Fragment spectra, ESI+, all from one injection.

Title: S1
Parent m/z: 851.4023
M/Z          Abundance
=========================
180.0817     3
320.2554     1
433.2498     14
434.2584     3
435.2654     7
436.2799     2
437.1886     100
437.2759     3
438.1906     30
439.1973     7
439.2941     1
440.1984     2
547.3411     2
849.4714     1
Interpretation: Tentative composition C48H60NaO12+. (p = 0.79). Retention time: 302 s.
Assigned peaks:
  433.2498 C30H34NaO+
  435.2654 C30H36NaO+
  439.1973 C22H31O9+
Possible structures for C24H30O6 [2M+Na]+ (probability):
  Eplerenone, COC(=O)C1CC2=CC(=O)CCC2(C)C23OC2CC2(C)C(CCC24CCC(=O)O4)C13, p=0.30
  not listed, p=0.70

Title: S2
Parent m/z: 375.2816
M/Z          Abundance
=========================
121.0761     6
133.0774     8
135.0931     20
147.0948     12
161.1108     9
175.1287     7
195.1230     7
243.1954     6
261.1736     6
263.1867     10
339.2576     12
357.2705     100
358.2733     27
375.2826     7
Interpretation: Losses from the precursor: H2O to 357.2705, 2 H2O to 339.2576. By mass alone: 121.0761 C7H9N2+. Retention time: 288 s.

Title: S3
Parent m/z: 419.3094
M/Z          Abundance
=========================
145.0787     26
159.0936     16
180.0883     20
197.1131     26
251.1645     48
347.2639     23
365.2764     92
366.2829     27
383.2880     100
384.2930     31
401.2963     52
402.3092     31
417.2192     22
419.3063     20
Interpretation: Losses from the precursor: H2O to 401.2963, 3 H2O to 365.2764. Retention time: 248 s.

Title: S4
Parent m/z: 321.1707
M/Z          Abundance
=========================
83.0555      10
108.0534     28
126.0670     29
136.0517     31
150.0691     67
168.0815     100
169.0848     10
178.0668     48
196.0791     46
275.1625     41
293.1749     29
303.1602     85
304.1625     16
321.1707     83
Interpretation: Tentative composition C18H25O5+. This spectrum alone may not be enough to confirm it. Much of the strong signal is not assigned to this ion. Retention time: 200 s.

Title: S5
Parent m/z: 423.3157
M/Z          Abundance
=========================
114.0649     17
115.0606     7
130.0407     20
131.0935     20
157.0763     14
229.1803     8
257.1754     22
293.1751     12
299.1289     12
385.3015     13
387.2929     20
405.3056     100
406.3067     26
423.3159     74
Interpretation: Losses from the precursor: 2 H2O to 387.2929. By mass alone: 157.0763 C10H9N2+. Retention time: 268 s.

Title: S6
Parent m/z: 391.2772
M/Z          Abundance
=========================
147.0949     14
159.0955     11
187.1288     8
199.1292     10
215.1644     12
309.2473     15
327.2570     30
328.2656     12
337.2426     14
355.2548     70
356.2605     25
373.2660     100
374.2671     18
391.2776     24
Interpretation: Losses from the precursor: H2O to 373.2660, 2 H2O to 355.2548, 3 H2O to 337.2426. Retention time: 285 s.

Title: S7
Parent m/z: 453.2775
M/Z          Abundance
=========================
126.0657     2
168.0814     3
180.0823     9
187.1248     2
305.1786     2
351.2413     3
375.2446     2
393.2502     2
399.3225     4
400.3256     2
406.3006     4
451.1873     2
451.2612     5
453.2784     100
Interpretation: By mass alone: 126.0657 C5H8N3O+. Retention time: 250 s.

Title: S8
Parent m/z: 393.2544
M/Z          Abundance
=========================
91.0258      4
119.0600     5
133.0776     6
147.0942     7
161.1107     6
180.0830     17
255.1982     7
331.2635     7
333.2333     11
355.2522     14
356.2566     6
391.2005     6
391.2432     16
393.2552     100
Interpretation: By mass alone: 119.0600 C7H7N2+. Retention time: 270 s.

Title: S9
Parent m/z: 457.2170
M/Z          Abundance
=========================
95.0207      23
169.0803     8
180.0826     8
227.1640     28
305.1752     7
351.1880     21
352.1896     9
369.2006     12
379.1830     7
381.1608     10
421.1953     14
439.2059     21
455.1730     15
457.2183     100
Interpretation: Losses from the precursor: H2O to 439.2059, 2 H2O to 421.1953. Retention time: 221 s.

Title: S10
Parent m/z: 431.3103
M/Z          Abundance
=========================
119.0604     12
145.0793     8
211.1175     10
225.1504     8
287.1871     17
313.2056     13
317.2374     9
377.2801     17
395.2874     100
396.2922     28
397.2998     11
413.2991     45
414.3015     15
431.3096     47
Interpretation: Losses from the precursor: H2O to 413.2991, 2 H2O to 395.2874. By mass alone: 119.0604 C7H7N2+. Retention time: 300 s.

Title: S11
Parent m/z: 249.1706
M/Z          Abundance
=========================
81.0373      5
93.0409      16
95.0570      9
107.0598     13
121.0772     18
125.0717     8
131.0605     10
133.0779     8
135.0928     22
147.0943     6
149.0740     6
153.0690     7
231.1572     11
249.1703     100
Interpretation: By mass alone: 131.0605 C8H7N2+, 125.0717 C6H9N2O+, 107.0598 C6H7N2+. Retention time: 244 s.

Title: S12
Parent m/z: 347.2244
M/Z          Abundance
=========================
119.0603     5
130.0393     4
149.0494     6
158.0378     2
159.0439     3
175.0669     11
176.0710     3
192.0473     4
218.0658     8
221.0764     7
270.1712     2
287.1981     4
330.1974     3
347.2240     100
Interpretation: Losses from the precursor: NH3 to 330.1974. By mass alone: 130.0393 C7H4N3+, 119.0603 C7H7N2+. Retention time: 277 s.

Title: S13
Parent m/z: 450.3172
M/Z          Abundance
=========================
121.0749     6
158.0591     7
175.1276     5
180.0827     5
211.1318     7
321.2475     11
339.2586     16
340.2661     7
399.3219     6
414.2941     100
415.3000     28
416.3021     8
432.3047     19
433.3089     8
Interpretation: Losses from the precursor: H2O to 432.3047, 2 H2O to 414.2941. Candidate ion formulas, none certain: C25H44N3O2S+ 0.31. Retention time: 283 s.

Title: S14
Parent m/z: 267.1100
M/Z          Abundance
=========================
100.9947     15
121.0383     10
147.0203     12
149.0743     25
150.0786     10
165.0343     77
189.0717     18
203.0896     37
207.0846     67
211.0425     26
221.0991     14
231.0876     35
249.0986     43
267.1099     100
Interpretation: Losses from the precursor: H2O to 249.0986, 2 H2O to 231.0876. Retention time: 196 s.

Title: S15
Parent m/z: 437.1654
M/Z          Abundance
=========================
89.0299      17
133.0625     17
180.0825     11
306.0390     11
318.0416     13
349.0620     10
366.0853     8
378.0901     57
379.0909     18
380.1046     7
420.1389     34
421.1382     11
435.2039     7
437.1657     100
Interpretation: Losses from the precursor: C3H9N to 378.0901. Retention time: 190 s.

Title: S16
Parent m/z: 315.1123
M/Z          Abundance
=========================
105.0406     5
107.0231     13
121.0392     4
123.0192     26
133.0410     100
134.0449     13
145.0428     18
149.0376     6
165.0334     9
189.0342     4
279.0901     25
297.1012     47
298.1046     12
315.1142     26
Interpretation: Losses from the precursor: H2O to 297.1012, 2 H2O to 279.0901. By mass alone: 123.0192 C5H3N2O2+, 107.0231 C5H3N2O+. Candidate ion formulas, none certain: C13H20N2O5P+ 0.15; C14H20ClN2O4+ 0.11. Retention time: 193 s.

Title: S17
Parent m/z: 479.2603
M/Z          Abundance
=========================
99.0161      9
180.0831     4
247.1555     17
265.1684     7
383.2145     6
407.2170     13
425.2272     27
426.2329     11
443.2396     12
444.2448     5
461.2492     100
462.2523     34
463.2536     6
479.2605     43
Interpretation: Losses from the precursor: H2O to 461.2492, 3 H2O to 425.2272. Candidate ion formulas, none certain: C25H39N2O5S+ 0.53. Top candidate: [M+H]+ of C25H38N2O5S. Under C25H39N2O5S+: assigned ions: 461.2492 C25H37N2O4S+, 425.2272 C25H33N2O2S+, 407.2170 C25H31N2OS+, 383.2145 C23H31N2OS+. Retention time: 217 s.

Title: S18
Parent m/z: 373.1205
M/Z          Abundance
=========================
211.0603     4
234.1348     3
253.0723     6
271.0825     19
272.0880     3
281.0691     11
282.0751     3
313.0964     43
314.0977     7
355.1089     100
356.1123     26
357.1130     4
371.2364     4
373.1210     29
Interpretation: Tentative composition C22H17N2O4+. (p = 0.63). Retention time: 195 s.
Assigned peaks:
  271.0825 C15H13NO4+•
  281.0691 C16H11NO4+•
  313.0964 C20H13N2O2+ (loss of C2H4O2)
  355.1089 C22H15N2O3+ (loss of H2O)
  373.1210 C22H17N2O4+ (precursor)

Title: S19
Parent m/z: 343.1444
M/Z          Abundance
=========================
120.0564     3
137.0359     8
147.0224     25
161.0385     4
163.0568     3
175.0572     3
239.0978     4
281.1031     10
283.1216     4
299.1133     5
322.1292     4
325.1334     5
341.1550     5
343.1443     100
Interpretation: Losses from the precursor: H2O to 325.1334, C2H4O2 to 283.1216. Retention time: 218 s.

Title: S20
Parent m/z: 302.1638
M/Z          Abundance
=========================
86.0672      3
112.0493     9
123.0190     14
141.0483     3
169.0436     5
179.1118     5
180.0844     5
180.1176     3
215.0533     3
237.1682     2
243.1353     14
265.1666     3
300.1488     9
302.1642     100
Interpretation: Not annotated. Retention time: 249 s.

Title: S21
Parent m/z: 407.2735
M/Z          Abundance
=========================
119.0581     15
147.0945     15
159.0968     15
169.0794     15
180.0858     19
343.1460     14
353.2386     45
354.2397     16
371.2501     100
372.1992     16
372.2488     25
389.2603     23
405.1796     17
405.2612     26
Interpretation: Losses from the precursor: H2O to 389.2603, 2 H2O to 371.2501. Candidate ion formulas, none certain: C23H39N2O2S+ 0.59. Top candidate: [M+H]+ of C23H38N2O2S. Under C23H39N2O2S+: fragment formulas: 389.2603 C23H37N2OS+, 371.2501 C23H35N2S+, 169.0794 C8H13N2S+, 147.0945 C6H15N2S+. Retention time: 230 s.

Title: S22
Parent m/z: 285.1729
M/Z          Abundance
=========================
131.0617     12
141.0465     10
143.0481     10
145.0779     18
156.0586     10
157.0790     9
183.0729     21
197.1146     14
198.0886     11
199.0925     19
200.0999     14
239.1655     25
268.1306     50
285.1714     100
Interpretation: Losses from the precursor: CH2O2 to 239.1655. Retention time: 204 s.

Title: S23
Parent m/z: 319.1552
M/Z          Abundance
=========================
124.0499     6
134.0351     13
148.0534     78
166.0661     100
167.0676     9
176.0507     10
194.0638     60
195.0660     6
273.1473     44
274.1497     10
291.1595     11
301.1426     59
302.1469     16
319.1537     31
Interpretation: Tentative composition C18H23O5+. This spectrum alone may not be enough to confirm it. Much of the strong signal is not assigned to this ion. Retention time: 192 s.

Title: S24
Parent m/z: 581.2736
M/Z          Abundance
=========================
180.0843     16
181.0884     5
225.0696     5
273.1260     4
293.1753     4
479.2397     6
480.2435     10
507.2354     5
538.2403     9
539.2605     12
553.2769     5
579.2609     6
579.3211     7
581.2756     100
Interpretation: Losses from the precursor: CO to 553.2769, C2H2O to 539.2605. Retention time: 253 s.

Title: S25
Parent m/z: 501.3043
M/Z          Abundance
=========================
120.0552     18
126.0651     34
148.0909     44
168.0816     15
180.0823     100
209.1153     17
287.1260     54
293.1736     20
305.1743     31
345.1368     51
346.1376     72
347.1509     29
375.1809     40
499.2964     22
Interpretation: By mass alone: 168.0816 C12H10N+, 120.0552 C6H6N3+. Retention time: 255 s.

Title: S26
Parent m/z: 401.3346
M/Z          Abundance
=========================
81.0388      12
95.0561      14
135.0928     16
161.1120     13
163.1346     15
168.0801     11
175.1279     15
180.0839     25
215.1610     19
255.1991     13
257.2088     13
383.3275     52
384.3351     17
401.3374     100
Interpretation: No confident match or formula. Retention time: 285 s.

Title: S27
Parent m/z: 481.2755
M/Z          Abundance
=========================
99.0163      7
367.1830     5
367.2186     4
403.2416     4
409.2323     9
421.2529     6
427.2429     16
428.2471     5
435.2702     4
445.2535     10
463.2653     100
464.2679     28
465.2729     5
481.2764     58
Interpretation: Losses from the precursor: 2 H2O to 445.2535, 3 H2O to 427.2429. Retention time: 222 s.

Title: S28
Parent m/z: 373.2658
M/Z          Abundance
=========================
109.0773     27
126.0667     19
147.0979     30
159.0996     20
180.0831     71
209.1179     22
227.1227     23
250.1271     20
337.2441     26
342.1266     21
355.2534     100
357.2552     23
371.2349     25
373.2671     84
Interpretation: Losses from the precursor: H2O to 355.2534, 2 H2O to 337.2441. Retention time: 231 s.

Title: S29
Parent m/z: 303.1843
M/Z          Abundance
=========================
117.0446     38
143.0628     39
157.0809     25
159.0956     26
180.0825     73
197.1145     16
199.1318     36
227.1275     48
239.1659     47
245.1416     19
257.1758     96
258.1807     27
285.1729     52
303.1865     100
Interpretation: Losses from the precursor: H2O to 285.1729, CH2O2 + H2O to 239.1659. By mass alone: 117.0446 C7H5N2+. Retention time: 216 s.

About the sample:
Organism: Homo sapiens
MS platform: maXis
Study design: Evaluation of a fecal sampling kit by LC-MS, comparing swab storage solutions of 95% versus 100% ethanol. Kit components (swabs, solutions) and solvents were run as blanks alongside human fecal swab samples.
Material: feces on swab
Treatment: storage in 95% ethanol
Title: 20200205 FecalKit LCMS Evaluation
Repository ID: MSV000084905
